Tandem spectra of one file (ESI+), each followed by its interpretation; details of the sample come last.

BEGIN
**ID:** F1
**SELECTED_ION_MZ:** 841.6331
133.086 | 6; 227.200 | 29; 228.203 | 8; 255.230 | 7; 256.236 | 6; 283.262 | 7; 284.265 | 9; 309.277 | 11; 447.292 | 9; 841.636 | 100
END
Formula: undetermined. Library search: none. Elutes at 8.7 min.

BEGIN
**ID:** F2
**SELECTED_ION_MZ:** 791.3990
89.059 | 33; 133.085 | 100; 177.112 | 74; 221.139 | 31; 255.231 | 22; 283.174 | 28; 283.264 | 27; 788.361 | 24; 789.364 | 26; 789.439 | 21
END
By mass alone: 89.059 C4H9O2+. Formula: undetermined. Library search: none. Elutes at 8.8 min.

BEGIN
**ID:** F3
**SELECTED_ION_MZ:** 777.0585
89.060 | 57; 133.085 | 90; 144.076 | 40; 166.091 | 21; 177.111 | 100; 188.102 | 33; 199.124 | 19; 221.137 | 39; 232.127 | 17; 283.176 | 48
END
By mass alone: 144.076 C5H10N3O2+, 89.060 C4H9O2+. Formula: undetermined. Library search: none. Elutes at 8.8 min.

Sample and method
Sample origin: Homo sapiens
MS platform: maXis
Preparation in this study: Skin sampled with 50% ethanol-soaked cotton swabs, extracted with 100% methanol, internal standards sulfamethizole and sulfachloropyridazine; reverse-phase C18 LC-MS, ESI positive, maXis Impact HD.
Study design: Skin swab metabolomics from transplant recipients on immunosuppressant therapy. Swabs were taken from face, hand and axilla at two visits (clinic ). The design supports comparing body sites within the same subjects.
Extract: methanol 100%
Material: hand skin swab
Treatment: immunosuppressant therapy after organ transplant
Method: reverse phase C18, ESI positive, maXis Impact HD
Clinical group: transplant recipients, chronic illness
Side: Right
Time: lab visit
Dataset: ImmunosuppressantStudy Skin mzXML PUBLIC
